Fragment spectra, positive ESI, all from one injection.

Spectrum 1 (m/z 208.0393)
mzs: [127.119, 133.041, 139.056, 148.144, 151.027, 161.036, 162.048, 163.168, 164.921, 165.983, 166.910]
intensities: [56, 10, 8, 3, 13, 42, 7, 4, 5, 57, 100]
Reads as inorganic or metal-containing ion. A better scan would help confirm this. Eluted at 1114 s.

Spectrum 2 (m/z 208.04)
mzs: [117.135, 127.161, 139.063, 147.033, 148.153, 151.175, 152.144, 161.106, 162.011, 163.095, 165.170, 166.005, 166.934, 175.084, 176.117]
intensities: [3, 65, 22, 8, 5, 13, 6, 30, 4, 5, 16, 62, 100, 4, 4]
Reads as inorganic or metal-containing ion. A better scan would help confirm this. Eluted at 1118 s.

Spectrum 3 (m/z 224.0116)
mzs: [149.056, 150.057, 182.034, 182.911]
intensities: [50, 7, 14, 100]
Reads as inorganic or metal-containing ion. A better scan would help confirm this. Eluted at 1114 s.

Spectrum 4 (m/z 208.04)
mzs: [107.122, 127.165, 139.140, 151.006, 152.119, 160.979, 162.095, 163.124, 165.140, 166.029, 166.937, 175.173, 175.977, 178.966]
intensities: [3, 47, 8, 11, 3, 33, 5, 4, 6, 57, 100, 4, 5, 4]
Reads as inorganic or metal-containing ion. A better scan would help confirm this. Eluted at 1117 s.

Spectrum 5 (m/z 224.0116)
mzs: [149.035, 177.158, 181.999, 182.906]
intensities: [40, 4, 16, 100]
Reads as inorganic or metal-containing ion. A better scan would help confirm this. Eluted at 1120 s.

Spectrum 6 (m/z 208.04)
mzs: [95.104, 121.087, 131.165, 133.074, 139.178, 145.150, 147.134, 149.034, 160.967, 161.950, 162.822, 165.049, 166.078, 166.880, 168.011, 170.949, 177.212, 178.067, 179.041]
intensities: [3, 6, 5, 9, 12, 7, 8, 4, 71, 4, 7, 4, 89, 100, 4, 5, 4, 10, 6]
Reads as inorganic or metal-containing ion. A better scan would help confirm this. Eluted at 1119 s.

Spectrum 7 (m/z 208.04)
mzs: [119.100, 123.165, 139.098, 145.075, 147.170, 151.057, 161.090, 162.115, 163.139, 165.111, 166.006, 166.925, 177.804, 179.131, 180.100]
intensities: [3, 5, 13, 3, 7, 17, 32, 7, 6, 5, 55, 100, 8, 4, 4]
Reads as inorganic or metal-containing ion. A better scan would help confirm this. Eluted at 1116 s.

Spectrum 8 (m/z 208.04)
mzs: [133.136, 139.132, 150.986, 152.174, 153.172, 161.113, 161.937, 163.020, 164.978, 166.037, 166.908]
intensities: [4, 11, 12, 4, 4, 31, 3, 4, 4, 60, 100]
Reads as inorganic or metal-containing ion. A better scan would help confirm this. Eluted at 1113 s.

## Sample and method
Source: Thalassiosira pseudonana
Acquired on: Thermo Scientific LTQ FT Ultra
Study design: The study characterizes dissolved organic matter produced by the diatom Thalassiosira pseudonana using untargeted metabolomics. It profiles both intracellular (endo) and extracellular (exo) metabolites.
Sample: extract: 90:10 water:acetonitrile; method: reverse phase LC, LTQ FT Ultra, ESI positive
Project: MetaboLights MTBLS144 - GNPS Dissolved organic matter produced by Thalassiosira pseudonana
Tags: Thalassiosira pseudonana
